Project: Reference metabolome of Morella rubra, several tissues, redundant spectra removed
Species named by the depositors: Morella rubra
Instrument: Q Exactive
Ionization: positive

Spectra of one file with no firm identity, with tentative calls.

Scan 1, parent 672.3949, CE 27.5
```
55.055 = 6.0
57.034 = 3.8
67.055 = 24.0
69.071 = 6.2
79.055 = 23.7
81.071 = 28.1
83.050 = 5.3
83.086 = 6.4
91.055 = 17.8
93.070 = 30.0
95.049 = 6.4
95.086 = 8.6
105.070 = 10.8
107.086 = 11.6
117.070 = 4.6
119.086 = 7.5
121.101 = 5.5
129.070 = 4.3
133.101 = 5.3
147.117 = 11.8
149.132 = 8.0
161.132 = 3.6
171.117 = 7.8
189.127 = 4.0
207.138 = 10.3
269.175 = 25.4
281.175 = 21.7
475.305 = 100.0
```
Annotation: Likely formula C34H54O12 ([M+NH4]+, ion C34H58NO12+). Estimated probability 0.87.
Assigned peaks: 475.305 C28H43O6+; 281.175 C16H25O4+; 269.175 C15H25O4+; 207.138 C13H19O2+; 189.127 C13H17O+; 171.117 C13H15+; 149.132 C11H17+; 147.117 C11H15+; 133.101 C10H13+; 129.070 C10H9+; 121.101 C9H13+; 119.086 C9H11+; 117.070 C9H9+; 107.086 C8H11+; 105.070 C8H9+; 95.086 C7H11+; 95.049 C6H7O+; 93.070 C7H9+; 91.055 C7H7+; 83.086 C6H11+; 83.050 C5H7O+; 81.071 C6H9+; 79.055 C6H7+; 69.071 C5H9+; 67.055 C5H7+; 55.055 C4H7+

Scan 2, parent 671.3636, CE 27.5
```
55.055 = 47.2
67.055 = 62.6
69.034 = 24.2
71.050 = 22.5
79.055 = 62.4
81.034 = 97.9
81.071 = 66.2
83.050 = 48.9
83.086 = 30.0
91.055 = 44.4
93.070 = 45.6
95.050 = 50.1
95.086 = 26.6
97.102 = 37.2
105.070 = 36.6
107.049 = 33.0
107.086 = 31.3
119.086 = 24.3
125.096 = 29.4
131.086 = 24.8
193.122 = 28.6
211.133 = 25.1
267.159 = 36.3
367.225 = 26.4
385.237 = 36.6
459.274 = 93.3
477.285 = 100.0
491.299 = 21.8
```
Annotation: Likely formula C34H54O13 ([M+H]+, ion C34H55O13+). Estimated probability 0.76.
Assigned peaks: 491.299 C28H43O7+; 477.285 C27H41O7+; 459.274 C27H39O6+; 385.237 C24H33O4+; 267.159 C15H23O4+; 211.133 C12H19O3+; 193.122 C12H17O2+; 131.086 C10H11+; 125.096 C8H13O+; 119.086 C9H11+; 107.086 C8H11+; 107.049 C7H7O+; 105.070 C8H9+; 97.102 C7H13+; 95.086 C7H11+; 95.050 C6H7O+; 93.070 C7H9+; 91.055 C7H7+; 83.086 C6H11+; 83.050 C5H7O+; 81.071 C6H9+; 81.034 C5H5O+; 79.055 C6H7+; 71.050 C4H7O+; 69.034 C4H5O+; 67.055 C5H7+; 55.055 C4H7+

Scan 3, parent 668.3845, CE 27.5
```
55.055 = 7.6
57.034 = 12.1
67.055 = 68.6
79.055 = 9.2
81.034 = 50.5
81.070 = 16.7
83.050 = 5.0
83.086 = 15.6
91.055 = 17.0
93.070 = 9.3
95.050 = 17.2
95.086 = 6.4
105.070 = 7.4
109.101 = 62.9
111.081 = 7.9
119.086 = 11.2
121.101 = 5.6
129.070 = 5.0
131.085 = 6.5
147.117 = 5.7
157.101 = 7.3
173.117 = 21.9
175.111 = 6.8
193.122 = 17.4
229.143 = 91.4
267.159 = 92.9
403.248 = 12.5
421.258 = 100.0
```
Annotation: Likely formula C31H54O14 ([M+NH4]+, ion C31H58NO14+). Estimated probability 0.76.
Assigned peaks: 267.159 C15H23O4+; 229.143 C12H21O4+; 193.122 C12H17O2+; 175.111 C12H15O+; 173.117 C9H17O3+; 157.101 C12H13+; 147.117 C11H15+; 131.085 C10H11+; 129.070 C10H9+; 121.101 C9H13+; 119.086 C9H11+; 111.081 C7H11O+; 109.101 C8H13+; 105.070 C8H9+; 95.086 C7H11+; 95.050 C6H7O+; 93.070 C7H9+; 91.055 C7H7+; 83.086 C6H11+; 83.050 C5H7O+; 81.070 C6H9+; 81.034 C5H5O+; 79.055 C6H7+; 67.055 C5H7+; 57.034 C3H5O+; 55.055 C4H7+

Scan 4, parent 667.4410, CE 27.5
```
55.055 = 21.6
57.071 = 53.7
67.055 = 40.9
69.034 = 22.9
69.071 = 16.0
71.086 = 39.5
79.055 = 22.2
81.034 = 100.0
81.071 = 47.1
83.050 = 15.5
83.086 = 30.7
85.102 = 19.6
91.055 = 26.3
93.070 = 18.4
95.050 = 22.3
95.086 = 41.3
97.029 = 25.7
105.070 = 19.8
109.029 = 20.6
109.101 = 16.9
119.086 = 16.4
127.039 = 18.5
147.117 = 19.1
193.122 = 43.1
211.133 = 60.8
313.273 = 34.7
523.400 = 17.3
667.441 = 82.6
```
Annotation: Fragments with one fitting formula: 147.117 C11H15+, 127.039 C6H7O3+, 119.086 C9H11+, 109.101 C8H13+, 109.029 C6H5O2+, 105.070 C8H9+, 97.029 C5H5O2+, 95.086 C7H11+, 95.050 C6H7O+, 91.055 C7H7+. Possible markers: 91.055 (benzyl or tropylium). No formula scored well. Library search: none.

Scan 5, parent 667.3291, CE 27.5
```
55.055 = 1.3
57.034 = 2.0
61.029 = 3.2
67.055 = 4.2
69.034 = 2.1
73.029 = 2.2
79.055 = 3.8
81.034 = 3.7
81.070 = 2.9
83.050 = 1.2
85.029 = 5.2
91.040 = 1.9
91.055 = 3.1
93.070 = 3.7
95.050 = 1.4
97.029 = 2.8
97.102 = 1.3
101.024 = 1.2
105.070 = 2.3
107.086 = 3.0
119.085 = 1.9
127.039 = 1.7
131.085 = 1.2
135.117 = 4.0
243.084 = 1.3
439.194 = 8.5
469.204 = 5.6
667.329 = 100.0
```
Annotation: Ion formula probably C32H52NaO13+. Estimated probability 0.59.
Assigned peaks: 667.329 C32H52NaO13+ (precursor); 469.204 C21H34NaO10+; 439.194 C20H32NaO9+; 243.084 C9H16NaO6+; 135.117 C10H15+; 131.085 C10H11+; 127.039 C6H7O3+; 119.085 C9H11+; 107.086 C8H11+; 105.070 C8H9+; 101.024 C4H5O3+; 97.102 C7H13+; 97.029 C5H5O2+; 95.050 C6H7O+; 93.070 C7H9+; 91.055 C7H7+; 91.040 C3H7O3+; 85.029 C4H5O2+; 83.050 C5H7O+; 81.070 C6H9+; 81.034 C5H5O+; 79.055 C6H7+; 73.029 C3H5O2+; 69.034 C4H5O+; 67.055 C5H7+; 61.029 C2H5O2+; 57.034 C3H5O+; 55.055 C4H7+

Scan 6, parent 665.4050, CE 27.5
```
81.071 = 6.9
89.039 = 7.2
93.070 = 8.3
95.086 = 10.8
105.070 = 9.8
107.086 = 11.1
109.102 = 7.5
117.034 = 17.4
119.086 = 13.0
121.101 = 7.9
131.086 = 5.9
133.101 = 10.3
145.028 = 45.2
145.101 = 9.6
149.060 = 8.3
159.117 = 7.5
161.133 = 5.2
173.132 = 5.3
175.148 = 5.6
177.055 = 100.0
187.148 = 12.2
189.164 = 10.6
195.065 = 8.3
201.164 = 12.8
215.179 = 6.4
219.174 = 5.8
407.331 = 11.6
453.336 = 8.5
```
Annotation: Likely formula C40H56O8 ([M+H]+, ion C40H57O8+). Likely class: Prenol lipids. Estimated probability 0.98.
Assigned peaks: 453.336 C30H45O3+; 407.331 C29H43O+; 219.174 C15H23O+; 215.179 C16H23+; 201.164 C15H21+; 195.065 C10H11O4+; 189.164 C14H21+; 187.148 C14H19+; 177.055 C10H9O3+; 175.148 C13H19+; 173.132 C13H17+; 161.133 C12H17+; 159.117 C12H15+; 149.060 C9H9O2+; 145.101 C11H13+; 145.028 C9H5O2+; 133.101 C10H13+; 131.086 C10H11+; 121.101 C9H13+; 119.086 C9H11+; 117.034 C8H5O+; 109.102 C8H13+; 107.086 C8H11+; 105.070 C8H9+; 95.086 C7H11+; 93.070 C7H9+; 89.039 C7H5+; 81.071 C6H9+
Chance of each structure for C40H56O8 [M+H]+: 3-O-trans-Feruloyleuscaphic acid, COc1cc(C=CC(=O)OC2C(O)CC3(C)C(CCC4(C)C3CC=C3C5C(C(=O)O)(CCC(C)C5(C)O)CCC34C)C2(C)C)ccc1O, p=0.14; COc1cc(C=CC(=O)OCC2(C)C(O)C(O)CC3(C)C2CCC2(C)C3CC=C3C4CC(C)(C)CCC4(C(=O)O)CCC32C)ccc1O (in silico), p=0.03; none of these, p=0.83

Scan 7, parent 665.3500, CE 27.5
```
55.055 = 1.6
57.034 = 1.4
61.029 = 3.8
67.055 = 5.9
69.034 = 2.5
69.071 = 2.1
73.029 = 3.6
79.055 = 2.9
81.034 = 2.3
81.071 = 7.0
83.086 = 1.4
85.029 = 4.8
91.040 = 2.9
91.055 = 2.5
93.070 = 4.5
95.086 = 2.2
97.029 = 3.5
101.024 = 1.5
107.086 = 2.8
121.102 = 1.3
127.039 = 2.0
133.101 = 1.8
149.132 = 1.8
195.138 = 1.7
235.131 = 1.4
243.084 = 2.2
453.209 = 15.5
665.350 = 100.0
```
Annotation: Likely formula C33H54O12 ([M+Na]+, ion C33H54NaO12+). Estimated probability 0.78.
Assigned peaks: 665.350 C33H54NaO12+ (precursor); 453.209 C21H34NaO9+; 243.084 C9H16NaO6+; 235.131 C12H20NaO3+; 195.138 C12H19O2+; 149.132 C11H17+; 133.101 C10H13+; 127.039 C6H7O3+; 121.102 C9H13+; 107.086 C8H11+; 101.024 C4H5O3+; 97.029 C5H5O2+; 95.086 C7H11+; 93.070 C7H9+; 91.055 C7H7+; 91.040 C3H7O3+; 85.029 C4H5O2+; 83.086 C6H11+; 81.071 C6H9+; 81.034 C5H5O+; 79.055 C6H7+; 73.029 C3H5O2+; 69.071 C5H9+; 69.034 C4H5O+; 67.055 C5H7+; 61.029 C2H5O2+; 57.034 C3H5O+; 55.055 C4H7+

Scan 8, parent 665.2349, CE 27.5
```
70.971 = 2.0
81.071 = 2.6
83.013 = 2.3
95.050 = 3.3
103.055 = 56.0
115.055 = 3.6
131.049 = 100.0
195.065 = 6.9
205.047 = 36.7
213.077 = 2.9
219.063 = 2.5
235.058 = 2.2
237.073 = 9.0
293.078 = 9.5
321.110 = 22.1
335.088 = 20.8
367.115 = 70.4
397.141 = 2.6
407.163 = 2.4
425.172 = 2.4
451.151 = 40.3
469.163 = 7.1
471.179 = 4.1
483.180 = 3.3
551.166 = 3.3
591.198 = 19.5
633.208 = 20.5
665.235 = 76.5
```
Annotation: Losses from the precursor: CH4O to 633.208. Fragments with one fitting formula: 103.055 C8H7+. Candidate ion formulas, none certain: C37H38NaO10+ (94% of fragment height). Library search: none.
